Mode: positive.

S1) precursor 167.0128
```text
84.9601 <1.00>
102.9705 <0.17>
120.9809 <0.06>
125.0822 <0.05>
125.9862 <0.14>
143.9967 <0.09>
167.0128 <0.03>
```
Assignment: Likely inorganic or metal-containing ion. RT 519 s.

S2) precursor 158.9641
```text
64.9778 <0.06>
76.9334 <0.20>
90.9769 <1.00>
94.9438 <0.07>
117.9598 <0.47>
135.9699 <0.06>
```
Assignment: Likely inorganic or metal-containing ion. RT 518 s.

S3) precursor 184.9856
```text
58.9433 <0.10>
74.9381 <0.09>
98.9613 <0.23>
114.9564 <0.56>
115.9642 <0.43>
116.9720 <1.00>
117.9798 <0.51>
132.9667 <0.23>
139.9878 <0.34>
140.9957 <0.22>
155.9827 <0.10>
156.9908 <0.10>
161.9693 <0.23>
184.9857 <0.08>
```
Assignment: Likely inorganic or metal-containing ion. RT 522 s.

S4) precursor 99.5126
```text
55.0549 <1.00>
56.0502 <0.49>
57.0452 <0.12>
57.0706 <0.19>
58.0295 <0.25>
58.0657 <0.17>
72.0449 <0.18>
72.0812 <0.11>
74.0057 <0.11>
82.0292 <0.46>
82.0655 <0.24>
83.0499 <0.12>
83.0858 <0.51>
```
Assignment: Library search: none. No confident formula. RT 513 s.

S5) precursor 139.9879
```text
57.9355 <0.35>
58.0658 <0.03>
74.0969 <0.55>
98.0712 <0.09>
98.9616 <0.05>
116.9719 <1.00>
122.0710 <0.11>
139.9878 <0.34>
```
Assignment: Likely inorganic or metal-containing ion. This scan alone may not settle the call. RT 526 s.

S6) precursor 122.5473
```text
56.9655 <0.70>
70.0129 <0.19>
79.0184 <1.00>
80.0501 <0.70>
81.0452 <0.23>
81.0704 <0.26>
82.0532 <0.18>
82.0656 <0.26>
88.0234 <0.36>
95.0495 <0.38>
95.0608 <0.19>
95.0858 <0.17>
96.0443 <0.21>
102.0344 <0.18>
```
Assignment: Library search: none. No confident formula. RT 510 s.

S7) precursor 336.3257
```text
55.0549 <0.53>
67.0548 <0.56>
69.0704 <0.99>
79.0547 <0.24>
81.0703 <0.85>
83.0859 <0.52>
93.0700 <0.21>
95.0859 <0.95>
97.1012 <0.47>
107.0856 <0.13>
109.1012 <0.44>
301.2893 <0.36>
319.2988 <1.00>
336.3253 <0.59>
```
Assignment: A weak lead: FA 22:2 amide, C22H41NO, [M+H]+. RT 518 s.
Peaks: m/z 336.3253 C22H42NO+ precursor | m/z 319.2988 C22H39O+ (loss of NH3) | m/z 301.2893 C22H37+ (loss of H2O + NH3) | m/z 109.1012 C8H13+ | m/z 107.0856 C8H11+ | m/z 97.1012 C7H13+ | m/z 95.0859 C7H11+ | m/z 93.0700 C7H9+ | m/z 83.0859 C6H11+ | m/z 81.0703 C6H9+ | m/z 79.0547 C6H7+ | m/z 69.0704 C5H9+ | m/z 67.0548 C5H7+ | m/z 55.0549 C4H7+

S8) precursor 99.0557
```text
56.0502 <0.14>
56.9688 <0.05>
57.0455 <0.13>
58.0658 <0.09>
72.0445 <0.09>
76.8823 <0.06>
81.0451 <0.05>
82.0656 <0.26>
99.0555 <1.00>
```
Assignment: Ion C4H7N2O+, likely [M+H]+ of C4H6N2O; structure open. RT 528 s.

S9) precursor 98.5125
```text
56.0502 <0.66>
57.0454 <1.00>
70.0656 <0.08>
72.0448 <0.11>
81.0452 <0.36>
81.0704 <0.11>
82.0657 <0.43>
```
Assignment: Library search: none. No confident formula. RT 530 s.

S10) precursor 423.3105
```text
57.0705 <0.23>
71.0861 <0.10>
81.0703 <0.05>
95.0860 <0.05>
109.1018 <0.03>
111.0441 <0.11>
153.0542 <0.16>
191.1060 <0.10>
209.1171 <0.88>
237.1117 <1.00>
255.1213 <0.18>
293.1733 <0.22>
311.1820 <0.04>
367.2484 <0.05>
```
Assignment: Ion C25H43O5+, likely [M+H]+ of C25H42O5; structure open. RT 505 s.
Peaks: m/z 367.2484 C21H35O5+ (loss of C4H8) | m/z 237.1117 C13H17O4+ (loss of C12H26O) | m/z 209.1171 C12H17O3+ | m/z 191.1060 C12H15O2+ | m/z 153.0542 C8H9O3+ | m/z 111.0441 C6H7O2+ | m/z 95.0860 C7H11+ | m/z 81.0703 C6H9+ | m/z 71.0861 C5H11+ | m/z 57.0705 C4H9+

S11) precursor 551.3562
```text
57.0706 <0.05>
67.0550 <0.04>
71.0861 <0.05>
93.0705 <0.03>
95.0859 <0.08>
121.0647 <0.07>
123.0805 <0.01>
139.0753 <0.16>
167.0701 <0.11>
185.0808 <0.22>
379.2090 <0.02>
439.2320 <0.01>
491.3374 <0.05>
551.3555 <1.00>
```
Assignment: Ion C29H52NaO8+, likely [M+Na]+ of C29H52O8; structure open. RT 532 s.
Peaks: m/z 551.3555 C29H52NaO8+ precursor | m/z 439.2320 C21H36NaO8+ (loss of C8H16) | m/z 379.2090 C19H32NaO6+ (loss of C10H20O2) | m/z 185.0808 C9H13O4+ | m/z 167.0701 C9H11O3+ | m/z 139.0753 C8H11O2+ | m/z 123.0805 C8H11O+ | m/z 121.0647 C8H9O+ | m/z 95.0859 C7H11+ | m/z 93.0705 C7H9+ | m/z 71.0861 C5H11+ | m/z 67.0550 C5H7+ | m/z 57.0706 C4H9+

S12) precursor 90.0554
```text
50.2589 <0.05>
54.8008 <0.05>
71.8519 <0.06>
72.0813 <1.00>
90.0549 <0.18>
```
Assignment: Ion formula C3H8NO2+; adduct and structure open. This scan alone may not settle the call. Some main peaks are unassigned, so the spectrum may be mixed. RT 524 s.

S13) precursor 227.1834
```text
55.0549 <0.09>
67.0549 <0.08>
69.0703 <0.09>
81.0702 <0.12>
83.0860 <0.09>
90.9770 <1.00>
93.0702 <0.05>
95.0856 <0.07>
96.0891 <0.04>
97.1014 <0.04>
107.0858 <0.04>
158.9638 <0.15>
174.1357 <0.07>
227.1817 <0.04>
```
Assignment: Ion formula C13H24NO2+; adduct and structure open. The selected precursor is its M+1 isotope peak. RT 504 s.

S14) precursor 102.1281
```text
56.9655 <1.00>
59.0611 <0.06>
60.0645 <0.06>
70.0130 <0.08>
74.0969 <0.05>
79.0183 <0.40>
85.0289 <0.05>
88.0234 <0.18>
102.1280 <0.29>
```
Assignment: Tentative composition C6H16N+. The call may need more than this one scan. Some main peaks are unassigned, so the spectrum may be mixed. RT 511 s.

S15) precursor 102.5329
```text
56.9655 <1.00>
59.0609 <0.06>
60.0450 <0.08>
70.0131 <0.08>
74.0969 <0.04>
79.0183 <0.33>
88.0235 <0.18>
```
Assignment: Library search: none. No confident formula. RT 510 s.

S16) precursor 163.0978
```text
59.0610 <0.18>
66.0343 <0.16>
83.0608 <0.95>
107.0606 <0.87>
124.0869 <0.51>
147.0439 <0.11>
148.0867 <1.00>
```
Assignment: Ion formula C8H11N4+; adduct and structure open. RT 517 s.
Peaks: m/z 124.0869 C6H10N3+ (loss of C2HN) | m/z 107.0606 C6H7N2+ (loss of C2H4N2) | m/z 83.0608 C4H7N2+ (loss of C4H4N2) | m/z 66.0343 C4H4N+ (loss of C4H7N3) | m/z 59.0610 C2H7N2+ (loss of C6H4N2)

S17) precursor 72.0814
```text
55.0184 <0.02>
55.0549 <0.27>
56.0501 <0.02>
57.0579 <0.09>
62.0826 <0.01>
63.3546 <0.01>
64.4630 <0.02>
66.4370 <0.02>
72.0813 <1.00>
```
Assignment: Tentative composition C4H10N+. RT 516 s.
Peaks: m/z 72.0813 C4H10N+ precursor | m/z 56.0501 C3H6N+ (loss of CH4) | m/z 55.0549 C4H7+ (loss of NH3)

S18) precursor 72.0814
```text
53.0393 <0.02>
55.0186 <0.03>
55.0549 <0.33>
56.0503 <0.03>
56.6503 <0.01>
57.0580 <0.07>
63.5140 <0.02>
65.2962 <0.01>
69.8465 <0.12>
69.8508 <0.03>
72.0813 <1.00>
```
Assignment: Tentative composition C4H10N+. RT 527 s.
Peaks: m/z 72.0813 C4H10N+ precursor | m/z 56.0503 C3H6N+ (loss of CH4) | m/z 55.0549 C4H7+ (loss of NH3)

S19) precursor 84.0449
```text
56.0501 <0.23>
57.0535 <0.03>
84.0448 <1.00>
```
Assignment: Tentative composition C4H6NO+. RT 514 s.
Peaks: m/z 84.0448 C4H6NO+ precursor | m/z 56.0501 C3H6N+ (loss of CO)

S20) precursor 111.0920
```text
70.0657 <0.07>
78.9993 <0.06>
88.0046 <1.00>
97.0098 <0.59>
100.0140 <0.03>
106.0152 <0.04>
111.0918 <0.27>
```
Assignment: Ion formula C6H11N2+; adduct and structure open. This scan alone may not settle the call. Some main peaks are unassigned, so the spectrum may be mixed. RT 522 s.

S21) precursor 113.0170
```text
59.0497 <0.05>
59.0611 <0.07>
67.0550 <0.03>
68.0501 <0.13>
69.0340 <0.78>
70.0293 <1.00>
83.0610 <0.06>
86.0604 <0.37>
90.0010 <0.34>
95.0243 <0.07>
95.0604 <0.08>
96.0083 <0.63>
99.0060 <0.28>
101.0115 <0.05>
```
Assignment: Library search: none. No confident formula. RT 512 s.

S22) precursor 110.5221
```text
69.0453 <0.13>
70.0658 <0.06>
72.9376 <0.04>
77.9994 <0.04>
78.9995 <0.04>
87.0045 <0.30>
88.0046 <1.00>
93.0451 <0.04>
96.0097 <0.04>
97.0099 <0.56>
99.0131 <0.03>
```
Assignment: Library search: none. No confident formula. RT 509 s.

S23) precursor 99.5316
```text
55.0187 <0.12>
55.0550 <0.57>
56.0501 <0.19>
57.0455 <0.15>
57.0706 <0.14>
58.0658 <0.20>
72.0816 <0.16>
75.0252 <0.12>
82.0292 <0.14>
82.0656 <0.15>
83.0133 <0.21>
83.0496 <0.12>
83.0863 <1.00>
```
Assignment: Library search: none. No confident formula. RT 509 s.

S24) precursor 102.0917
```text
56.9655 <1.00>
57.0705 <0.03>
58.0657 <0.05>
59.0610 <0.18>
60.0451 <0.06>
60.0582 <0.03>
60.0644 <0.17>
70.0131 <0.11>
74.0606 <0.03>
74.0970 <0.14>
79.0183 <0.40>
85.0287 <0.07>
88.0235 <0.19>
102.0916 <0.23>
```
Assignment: Tentative composition C5H12NO+. May be an in-source fragment. Some main peaks are unassigned, so the spectrum may be mixed. RT 528 s.

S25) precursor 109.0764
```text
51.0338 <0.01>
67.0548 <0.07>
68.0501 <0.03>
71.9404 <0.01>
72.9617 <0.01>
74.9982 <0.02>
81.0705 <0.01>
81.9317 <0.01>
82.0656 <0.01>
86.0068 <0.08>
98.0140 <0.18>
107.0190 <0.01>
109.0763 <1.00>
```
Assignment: Ion C6H9N2+, likely [M+H]+ of C6H8N2; structure open. RT 509 s.

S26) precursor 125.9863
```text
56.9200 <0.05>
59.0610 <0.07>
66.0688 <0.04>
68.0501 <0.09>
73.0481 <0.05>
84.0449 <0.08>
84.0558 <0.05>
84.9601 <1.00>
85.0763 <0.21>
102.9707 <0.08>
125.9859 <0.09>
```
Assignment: Likely inorganic or metal-containing ion. This scan alone may not settle the call. RT 517 s.

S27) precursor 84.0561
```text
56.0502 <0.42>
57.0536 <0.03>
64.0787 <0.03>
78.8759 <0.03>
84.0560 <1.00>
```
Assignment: Tentative composition C3H6N3+. RT 520 s.

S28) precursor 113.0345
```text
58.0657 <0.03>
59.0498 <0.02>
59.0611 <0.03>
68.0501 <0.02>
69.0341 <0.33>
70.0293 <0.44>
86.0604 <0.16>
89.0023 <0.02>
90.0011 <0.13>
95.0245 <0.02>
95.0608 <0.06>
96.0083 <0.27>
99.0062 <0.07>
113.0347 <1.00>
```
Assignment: [M+H]+ of C4H4N2O2; best candidate, uncertain: Uracil, O=c1cc[nH]c(=O)[nH]1. RT 513 s.

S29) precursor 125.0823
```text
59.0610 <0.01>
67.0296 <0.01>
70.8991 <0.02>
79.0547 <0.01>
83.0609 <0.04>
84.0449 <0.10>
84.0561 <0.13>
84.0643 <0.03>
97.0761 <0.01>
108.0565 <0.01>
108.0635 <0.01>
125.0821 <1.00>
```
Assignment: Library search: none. No confident formula. Low-mass fragments fit 84.0449 C4H6NO+, 83.0609 C4H7N2+, 79.0547 C6H7+, 67.0296 C3H3N2+. Often a marker: 84.0449 (glutamate or glutamine fragment); isomers are possible. RT 503 s.

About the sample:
Instrument: Q Exactive Plus
Extract: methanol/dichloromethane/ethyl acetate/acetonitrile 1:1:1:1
Setting: city: Ladera Ranch
State: CA
Method: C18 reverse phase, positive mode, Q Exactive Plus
Material: backyard soil
Study: Universtiy of Oklahoma USA soils 2019
Keywords: soil, citizen science
